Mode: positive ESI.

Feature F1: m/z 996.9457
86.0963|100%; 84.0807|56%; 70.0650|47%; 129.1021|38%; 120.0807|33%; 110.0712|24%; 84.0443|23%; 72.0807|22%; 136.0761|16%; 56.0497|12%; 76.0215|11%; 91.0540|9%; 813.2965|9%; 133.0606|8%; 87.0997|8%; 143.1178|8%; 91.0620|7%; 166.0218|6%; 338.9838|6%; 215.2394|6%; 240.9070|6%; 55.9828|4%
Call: By mass alone: 143.1178 C7H15N2O+, 136.0761 C8H10NO+, 129.1021 C6H13N2O+, 120.0807 C8H10N+, 110.0712 C5H8N3+, 91.0540 C7H7+, 86.0963 C5H12N+, 84.0807 C5H10N+, 84.0443 C4H6NO+, 72.0807 C4H10N+, 70.0650 C4H8N+, 56.0497 C3H6N+. It comes off at 369 s.

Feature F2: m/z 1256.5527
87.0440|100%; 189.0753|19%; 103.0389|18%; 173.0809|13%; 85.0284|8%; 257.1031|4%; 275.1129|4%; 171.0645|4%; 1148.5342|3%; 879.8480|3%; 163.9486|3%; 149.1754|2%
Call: By mass alone: 173.0809 C8H13O4+, 103.0389 C4H7O3+, 87.0440 C4H7O2+, 85.0284 C4H5O2+. It comes off at 389 s.

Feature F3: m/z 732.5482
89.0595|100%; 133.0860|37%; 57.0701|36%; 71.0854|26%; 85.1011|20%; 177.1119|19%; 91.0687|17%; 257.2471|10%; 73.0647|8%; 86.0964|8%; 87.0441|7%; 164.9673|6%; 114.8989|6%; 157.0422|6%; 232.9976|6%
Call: [M+NH4]+ of C36H74O13; a weak lead is CCCCCCCCCCCCOCCOCCOCCOCCOCCOCCOCCOCCOCCOCCOCCOCCO or something close to it. It comes off at 495 s.
Ranked candidates for C36H74O13 [M+NH4]+: CCCCCCCCCCCCOCCOCCOCCOCCOCCOCCOCCOCCOCCOCCOCCOCCO: 0.54 | none of these: 0.46
Peaks: 57.0701 = C4H9+ | 71.0854 = C5H11+ | 73.0647 = C4H9O+ | 85.1011 = C6H13+ | 87.0441 = C4H7O2+ | 89.0595 = C4H9O2+ | 133.0860 = C6H13O3+ | 164.9673 = C3HO8+ | 177.1119 = C8H17O4+ | 257.2471 = C16H33O2+

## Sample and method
Sample origin: Mus musculus
Mass spectrometer: Q Exactive
Genotype: wild type
Extract: 70% methanol
Material: cecum
Study: BAAT knockout mouse metabolome
Accession: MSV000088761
